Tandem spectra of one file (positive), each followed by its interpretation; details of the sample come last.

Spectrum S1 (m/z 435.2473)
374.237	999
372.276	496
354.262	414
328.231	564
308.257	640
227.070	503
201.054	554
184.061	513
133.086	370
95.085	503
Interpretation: Tentative formulas, best first: C20H39N2O6S+, score 0.08. Observed at 7.2 min.

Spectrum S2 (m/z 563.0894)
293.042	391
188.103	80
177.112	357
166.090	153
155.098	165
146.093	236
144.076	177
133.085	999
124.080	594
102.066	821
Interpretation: Tentative composition C30H20NaO10+. This ion alone may not settle the call. Observed at 7.3 min.

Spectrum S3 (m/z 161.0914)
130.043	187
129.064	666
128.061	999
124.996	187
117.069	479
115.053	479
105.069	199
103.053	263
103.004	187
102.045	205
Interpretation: Mass differences fit CH4O to 129.064. Observed at 7.7 min.

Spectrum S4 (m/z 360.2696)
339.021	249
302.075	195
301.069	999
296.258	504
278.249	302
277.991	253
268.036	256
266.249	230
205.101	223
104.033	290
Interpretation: Composition C19H38NO5+; not identified further. This scan alone may not settle the call. Some main peaks are unassigned, so the spectrum may be mixed. Observed at 7.9 min.

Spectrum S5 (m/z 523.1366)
417.114	457
327.069	588 <C18H15O4S+>
326.062	681
271.079	372
241.121	260 <C16H17O2+>
240.114	766
177.112	329
133.085	999
124.080	817
102.066	908
Interpretation: Tentative composition C28H27O8S+. Observed at 7.9 min.

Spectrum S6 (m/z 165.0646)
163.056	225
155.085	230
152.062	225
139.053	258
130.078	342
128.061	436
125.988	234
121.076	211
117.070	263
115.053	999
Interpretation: Mass differences fit CO2 to 121.076. Observed at 8.4 min.

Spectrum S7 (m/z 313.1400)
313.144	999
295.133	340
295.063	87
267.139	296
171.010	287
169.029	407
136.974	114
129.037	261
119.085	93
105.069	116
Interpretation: Tentative composition C19H21O4+. Observed at 8.9 min.

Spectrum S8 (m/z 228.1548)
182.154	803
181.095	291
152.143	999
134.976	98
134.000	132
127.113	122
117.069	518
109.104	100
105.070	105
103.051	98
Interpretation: Low-mass fragments fit 152.143 C10H18N+. Observed at 9.0 min.

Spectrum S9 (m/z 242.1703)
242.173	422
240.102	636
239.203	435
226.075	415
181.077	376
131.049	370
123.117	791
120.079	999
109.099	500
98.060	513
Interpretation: Low-mass fragments fit 123.117 C9H15+. Observed at 9.4 min.

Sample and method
Organism: Photorhabdus or Xenorhabdus
MS platform: impact
Preparation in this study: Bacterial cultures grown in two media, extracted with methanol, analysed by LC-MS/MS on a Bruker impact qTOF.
Material: bacterial culture extract
Method: Bruker impact qTOF LC-MS/MS
Extract: methanol
Project: PhotoXeno Thai screen
Keywords: Thailand, Bacteria, Xenorhabdus, Photorhabdus
Accession: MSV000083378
